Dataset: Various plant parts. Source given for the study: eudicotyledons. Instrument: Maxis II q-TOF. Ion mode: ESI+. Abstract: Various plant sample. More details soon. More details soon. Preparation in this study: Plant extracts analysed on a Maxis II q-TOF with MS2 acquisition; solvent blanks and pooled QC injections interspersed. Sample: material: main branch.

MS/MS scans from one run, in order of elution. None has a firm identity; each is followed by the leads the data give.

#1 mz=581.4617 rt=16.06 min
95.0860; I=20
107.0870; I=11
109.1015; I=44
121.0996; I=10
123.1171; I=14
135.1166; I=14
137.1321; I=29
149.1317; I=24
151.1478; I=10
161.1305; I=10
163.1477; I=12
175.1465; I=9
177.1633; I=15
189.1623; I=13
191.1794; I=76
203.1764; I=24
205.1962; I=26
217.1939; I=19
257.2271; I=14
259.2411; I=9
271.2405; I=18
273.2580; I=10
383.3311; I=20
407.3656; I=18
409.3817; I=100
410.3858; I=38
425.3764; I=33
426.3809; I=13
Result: Ion formula probably C38H61O4+. Another ion of the same compound would help confirm this.
Peaks:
  m/z 425.3764 C30H49O+
  m/z 409.3817 C30H49+
  m/z 407.3656 C30H47+
  m/z 383.3311 C27H43O+
  m/z 273.2580 C20H33+
  m/z 271.2405 C20H31+
  m/z 259.2411 C19H31+
  m/z 257.2271 C19H29+
  m/z 217.1939 C16H25+
  m/z 205.1962 C15H25+
  m/z 191.1794 C14H23+
  m/z 189.1623 C14H21+
  m/z 177.1633 C13H21+
  m/z 175.1465 C13H19+
  m/z 163.1477 C12H19+
  m/z 161.1305 C12H17+
  m/z 151.1478 C11H19+
  m/z 149.1317 C11H17+
  m/z 137.1321 C10H17+
  m/z 135.1166 C10H15+
  m/z 123.1171 C9H15+
  m/z 121.0996 C9H13+
  m/z 109.1015 C8H13+
  m/z 107.0870 C8H11+
  m/z 95.0860 C7H11+

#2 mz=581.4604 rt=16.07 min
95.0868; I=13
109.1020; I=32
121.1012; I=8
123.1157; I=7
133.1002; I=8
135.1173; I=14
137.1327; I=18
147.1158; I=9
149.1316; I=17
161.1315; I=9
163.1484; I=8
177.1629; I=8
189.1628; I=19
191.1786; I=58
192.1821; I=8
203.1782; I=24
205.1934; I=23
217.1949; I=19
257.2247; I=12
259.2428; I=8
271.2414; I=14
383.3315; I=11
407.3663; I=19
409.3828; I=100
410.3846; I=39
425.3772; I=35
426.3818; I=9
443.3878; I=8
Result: Ion formula probably C38H61O4+. Another ion of the same compound would help confirm this.
Peaks:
  m/z 443.3878 C30H51O2+
  m/z 425.3772 C30H49O+
  m/z 409.3828 C30H49+
  m/z 407.3663 C30H47+
  m/z 383.3315 C27H43O+
  m/z 271.2414 C20H31+
  m/z 259.2428 C19H31+
  m/z 257.2247 C19H29+
  m/z 217.1949 C16H25+
  m/z 205.1934 C15H25+
  m/z 203.1782 C15H23+
  m/z 191.1786 C14H23+
  m/z 189.1628 C14H21+
  m/z 177.1629 C13H21+
  m/z 163.1484 C12H19+
  m/z 161.1315 C12H17+
  m/z 149.1316 C11H17+
  m/z 147.1158 C11H15+
  m/z 137.1327 C10H17+
  m/z 135.1173 C10H15+
  m/z 133.1002 C10H13+
  m/z 123.1157 C9H15+
  m/z 121.1012 C9H13+
  m/z 109.1020 C8H13+
  m/z 95.0868 C7H11+

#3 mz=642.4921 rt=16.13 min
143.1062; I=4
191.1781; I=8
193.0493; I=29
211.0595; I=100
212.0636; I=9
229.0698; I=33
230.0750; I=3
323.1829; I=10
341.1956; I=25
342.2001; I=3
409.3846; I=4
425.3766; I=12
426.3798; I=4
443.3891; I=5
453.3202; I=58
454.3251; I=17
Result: Likely formula C36H64O8 ([M+NH4]+, ion C36H68NO8+).
Peaks:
  m/z 453.3202 C26H45O6+
  m/z 341.1956 C18H29O6+
  m/z 323.1829 C18H27O5+
  m/z 229.0698 C10H13O6+
  m/z 211.0595 C10H11O5+
  m/z 193.0493 C10H9O4+
  m/z 191.1781 C14H23+

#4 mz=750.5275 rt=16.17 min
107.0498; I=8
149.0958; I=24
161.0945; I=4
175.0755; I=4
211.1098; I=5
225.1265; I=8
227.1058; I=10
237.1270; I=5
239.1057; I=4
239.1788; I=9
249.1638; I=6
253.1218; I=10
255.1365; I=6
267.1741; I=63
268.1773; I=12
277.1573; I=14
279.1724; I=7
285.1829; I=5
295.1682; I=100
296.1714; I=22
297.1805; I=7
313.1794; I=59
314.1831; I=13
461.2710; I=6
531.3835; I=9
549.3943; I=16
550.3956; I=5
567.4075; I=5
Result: Candidate ion formulas, none certain: C39H77NO10P+ 0.26. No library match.

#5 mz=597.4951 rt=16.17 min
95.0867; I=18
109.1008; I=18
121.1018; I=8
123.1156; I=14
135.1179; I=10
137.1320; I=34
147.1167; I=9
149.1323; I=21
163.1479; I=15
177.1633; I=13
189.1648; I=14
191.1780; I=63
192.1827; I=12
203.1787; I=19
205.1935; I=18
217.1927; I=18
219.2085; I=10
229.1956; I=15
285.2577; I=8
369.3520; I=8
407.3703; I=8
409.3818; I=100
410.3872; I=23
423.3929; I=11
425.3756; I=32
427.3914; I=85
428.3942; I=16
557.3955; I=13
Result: Fragments with one fitting formula: 135.1179 C10H15+, 121.1018 C9H13+, 95.0867 C7H11+. No formula scored well. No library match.

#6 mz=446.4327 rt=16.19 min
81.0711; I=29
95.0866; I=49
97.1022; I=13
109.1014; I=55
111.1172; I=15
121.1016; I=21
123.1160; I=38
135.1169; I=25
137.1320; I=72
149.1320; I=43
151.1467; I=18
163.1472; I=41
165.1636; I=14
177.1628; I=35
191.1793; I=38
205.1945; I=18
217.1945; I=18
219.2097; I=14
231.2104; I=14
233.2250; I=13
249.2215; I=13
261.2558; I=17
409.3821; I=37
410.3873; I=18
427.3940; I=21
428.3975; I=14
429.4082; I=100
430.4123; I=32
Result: Likely formula C30H52O ([M+NH4]+, ion C30H56NO+).
Peaks:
  m/z 429.4082 C30H53O+
  m/z 261.2558 C19H33+
  m/z 249.2215 C17H29O+
  m/z 233.2250 C17H29+
  m/z 231.2104 C17H27+
  m/z 219.2097 C16H27+
  m/z 217.1945 C16H25+
  m/z 205.1945 C15H25+
  m/z 191.1793 C14H23+
  m/z 177.1628 C13H21+
  m/z 165.1636 C12H21+
  m/z 163.1472 C12H19+
  m/z 151.1467 C11H19+
  m/z 149.1320 C11H17+
  m/z 137.1320 C10H17+
  m/z 135.1169 C10H15+
  m/z 123.1160 C9H15+
  m/z 121.1016 C9H13+
  m/z 111.1172 C8H15+
  m/z 109.1014 C8H13+
  m/z 97.1022 C7H13+
  m/z 95.0866 C7H11+
  m/z 81.0711 C6H9+

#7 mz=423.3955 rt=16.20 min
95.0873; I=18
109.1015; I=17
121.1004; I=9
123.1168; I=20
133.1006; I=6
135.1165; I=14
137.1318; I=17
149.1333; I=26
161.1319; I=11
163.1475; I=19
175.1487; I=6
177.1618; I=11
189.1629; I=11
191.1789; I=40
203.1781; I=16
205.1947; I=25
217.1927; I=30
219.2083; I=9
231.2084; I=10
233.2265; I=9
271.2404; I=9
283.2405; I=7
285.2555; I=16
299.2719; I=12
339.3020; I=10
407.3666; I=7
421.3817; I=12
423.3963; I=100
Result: Ion formula probably C31H51+. A better scan would help confirm this.
Peaks:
  m/z 423.3963 precursor
  m/z 407.3666 C30H47+
  m/z 339.3020 C25H39+
  m/z 299.2719 C22H35+
  m/z 285.2555 C21H33+
  m/z 283.2405 C21H31+
  m/z 271.2404 C20H31+
  m/z 233.2265 C17H29+
  m/z 231.2084 C17H27+
  m/z 219.2083 C16H27+
  m/z 217.1927 C16H25+
  m/z 205.1947 C15H25+
  m/z 203.1781 C15H23+
  m/z 191.1789 C14H23+
  m/z 189.1629 C14H21+
  m/z 177.1618 C13H21+
  m/z 175.1487 C13H19+
  m/z 163.1475 C12H19+
  m/z 161.1319 C12H17+
  m/z 149.1333 C11H17+
  m/z 137.1318 C10H17+
  m/z 135.1165 C10H15+
  m/z 133.1006 C10H13+
  m/z 123.1168 C9H15+
  m/z 121.1004 C9H13+
  m/z 109.1015 C8H13+

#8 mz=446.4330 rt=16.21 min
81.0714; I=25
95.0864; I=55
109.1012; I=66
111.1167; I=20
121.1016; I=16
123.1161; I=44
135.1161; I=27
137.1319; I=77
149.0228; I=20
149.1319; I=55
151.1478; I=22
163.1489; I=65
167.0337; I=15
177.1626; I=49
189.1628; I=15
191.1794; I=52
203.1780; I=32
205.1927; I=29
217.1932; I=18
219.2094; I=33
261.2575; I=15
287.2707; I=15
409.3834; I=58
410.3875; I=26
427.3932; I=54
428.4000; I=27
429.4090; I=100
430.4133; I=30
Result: Likely formula C30H52O ([M+NH4]+, ion C30H56NO+).
Peaks:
  m/z 429.4090 C30H53O+
  m/z 287.2707 C21H35+
  m/z 261.2575 C19H33+
  m/z 219.2094 C16H27+
  m/z 217.1932 C16H25+
  m/z 205.1927 C15H25+
  m/z 203.1780 C15H23+
  m/z 191.1794 C14H23+
  m/z 189.1628 C14H21+
  m/z 177.1626 C13H21+
  m/z 163.1489 C12H19+
  m/z 151.1478 C11H19+
  m/z 149.1319 C11H17+
  m/z 137.1319 C10H17+
  m/z 135.1161 C10H15+
  m/z 123.1161 C9H15+
  m/z 121.1016 C9H13+
  m/z 111.1167 C8H15+
  m/z 109.1012 C8H13+
  m/z 95.0864 C7H11+
  m/z 81.0714 C6H9+

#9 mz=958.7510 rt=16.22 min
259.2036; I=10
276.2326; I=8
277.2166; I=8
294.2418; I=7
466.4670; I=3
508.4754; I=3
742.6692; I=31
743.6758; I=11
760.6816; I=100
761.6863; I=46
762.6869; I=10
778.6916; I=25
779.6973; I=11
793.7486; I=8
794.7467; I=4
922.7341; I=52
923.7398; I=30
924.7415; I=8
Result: Mass differences fit 2 H2O to 922.7341, C6H12O6 to 778.6916. No formula scored well. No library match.

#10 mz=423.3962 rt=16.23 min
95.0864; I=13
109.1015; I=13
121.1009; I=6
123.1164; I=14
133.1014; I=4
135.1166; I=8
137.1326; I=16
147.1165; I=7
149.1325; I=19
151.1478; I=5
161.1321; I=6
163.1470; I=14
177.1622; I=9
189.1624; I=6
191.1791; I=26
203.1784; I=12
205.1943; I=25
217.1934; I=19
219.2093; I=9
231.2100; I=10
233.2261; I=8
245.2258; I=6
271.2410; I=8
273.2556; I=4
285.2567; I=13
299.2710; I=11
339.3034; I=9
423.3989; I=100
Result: Ion formula probably C31H51+. A better scan would help confirm this.
Peaks:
  m/z 423.3989 precursor
  m/z 339.3034 C25H39+
  m/z 299.2710 C22H35+
  m/z 285.2567 C21H33+
  m/z 273.2556 C20H33+
  m/z 271.2410 C20H31+
  m/z 245.2258 C18H29+
  m/z 233.2261 C17H29+
  m/z 231.2100 C17H27+
  m/z 219.2093 C16H27+
  m/z 217.1934 C16H25+
  m/z 205.1943 C15H25+
  m/z 203.1784 C15H23+
  m/z 191.1791 C14H23+
  m/z 189.1624 C14H21+
  m/z 177.1622 C13H21+
  m/z 163.1470 C12H19+
  m/z 161.1321 C12H17+
  m/z 151.1478 C11H19+
  m/z 149.1325 C11H17+
  m/z 147.1165 C11H15+
  m/z 137.1326 C10H17+
  m/z 135.1166 C10H15+
  m/z 133.1014 C10H13+
  m/z 123.1164 C9H15+
  m/z 121.1009 C9H13+
  m/z 109.1015 C8H13+
  m/z 95.0864 C7H11+

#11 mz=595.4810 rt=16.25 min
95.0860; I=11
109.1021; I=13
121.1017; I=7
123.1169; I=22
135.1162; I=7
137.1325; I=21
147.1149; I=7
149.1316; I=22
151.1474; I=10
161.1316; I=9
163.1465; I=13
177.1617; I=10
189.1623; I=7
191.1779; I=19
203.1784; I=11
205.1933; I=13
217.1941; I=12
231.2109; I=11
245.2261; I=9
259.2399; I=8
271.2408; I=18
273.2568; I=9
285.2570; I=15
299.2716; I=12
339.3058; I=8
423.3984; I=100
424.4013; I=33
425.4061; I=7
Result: Fragments with one fitting formula: 121.1017 C9H13+, 109.1021 C8H13+, 95.0860 C7H11+. No formula scored well. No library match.

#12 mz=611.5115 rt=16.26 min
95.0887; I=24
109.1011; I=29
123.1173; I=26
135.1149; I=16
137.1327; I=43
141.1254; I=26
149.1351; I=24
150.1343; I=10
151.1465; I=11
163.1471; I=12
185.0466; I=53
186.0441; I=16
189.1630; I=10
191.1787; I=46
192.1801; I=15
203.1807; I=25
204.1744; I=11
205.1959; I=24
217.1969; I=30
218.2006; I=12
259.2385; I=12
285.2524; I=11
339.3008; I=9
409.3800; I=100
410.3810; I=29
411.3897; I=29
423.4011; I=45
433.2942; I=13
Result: Fragments with one fitting formula: 137.1327 C10H17+, 123.1173 C9H15+. No formula scored well. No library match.

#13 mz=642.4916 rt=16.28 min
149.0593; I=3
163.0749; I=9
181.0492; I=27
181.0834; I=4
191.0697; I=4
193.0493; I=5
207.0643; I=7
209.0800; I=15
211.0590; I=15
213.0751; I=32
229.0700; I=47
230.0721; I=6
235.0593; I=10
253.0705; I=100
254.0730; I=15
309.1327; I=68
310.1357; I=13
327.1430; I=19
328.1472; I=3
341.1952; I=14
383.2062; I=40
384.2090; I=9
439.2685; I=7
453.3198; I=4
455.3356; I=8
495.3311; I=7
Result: Likely formula C36H64O8 ([M+NH4]+, ion C36H68NO8+).
Peaks:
  m/z 455.3356 C26H47O6+
  m/z 341.1952 C18H29O6+
  m/z 327.1430 C16H23O7+
  m/z 309.1327 C16H21O6+
  m/z 253.0705 C12H13O6+
  m/z 235.0593 C12H11O5+
  m/z 229.0700 C10H13O6+
  m/z 213.0751 C10H13O5+
  m/z 211.0590 C10H11O5+
  m/z 209.0800 C11H13O4+
  m/z 207.0643 C11H11O4+
  m/z 193.0493 C10H9O4+
  m/z 181.0492 C9H9O4+
  m/z 163.0749 C10H11O2+

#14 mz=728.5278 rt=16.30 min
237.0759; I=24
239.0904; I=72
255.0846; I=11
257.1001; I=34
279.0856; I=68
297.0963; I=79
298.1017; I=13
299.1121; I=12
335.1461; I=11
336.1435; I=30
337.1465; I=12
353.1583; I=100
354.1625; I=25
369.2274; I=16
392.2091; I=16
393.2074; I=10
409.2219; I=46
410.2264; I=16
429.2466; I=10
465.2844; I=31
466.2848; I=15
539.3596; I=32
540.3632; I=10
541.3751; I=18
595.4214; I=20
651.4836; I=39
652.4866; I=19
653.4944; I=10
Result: Candidate ion formulas, none certain: C40H75NO8P+ 0.09. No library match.

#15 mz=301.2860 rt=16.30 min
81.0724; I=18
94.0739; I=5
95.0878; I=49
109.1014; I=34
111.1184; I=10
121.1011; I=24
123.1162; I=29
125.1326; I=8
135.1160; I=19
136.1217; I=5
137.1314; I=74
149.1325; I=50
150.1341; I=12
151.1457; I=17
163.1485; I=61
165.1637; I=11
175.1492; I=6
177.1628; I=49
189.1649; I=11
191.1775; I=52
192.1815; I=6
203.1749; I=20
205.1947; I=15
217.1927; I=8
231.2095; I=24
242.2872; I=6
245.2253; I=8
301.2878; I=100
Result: Ion formula probably C22H37+.
Peaks:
  m/z 301.2878 precursor
  m/z 245.2253 C18H29+
  m/z 231.2095 C17H27+
  m/z 217.1927 C16H25+
  m/z 205.1947 C15H25+
  m/z 191.1775 C14H23+
  m/z 189.1649 C14H21+
  m/z 177.1628 C13H21+
  m/z 175.1492 C13H19+
  m/z 165.1637 C12H21+
  m/z 163.1485 C12H19+
  m/z 149.1325 C11H17+
  m/z 137.1314 C10H17+
  m/z 135.1160 C10H15+
  m/z 125.1326 C9H17+
  m/z 123.1162 C9H15+
  m/z 121.1011 C9H13+
  m/z 111.1184 C8H15+
  m/z 109.1014 C8H13+
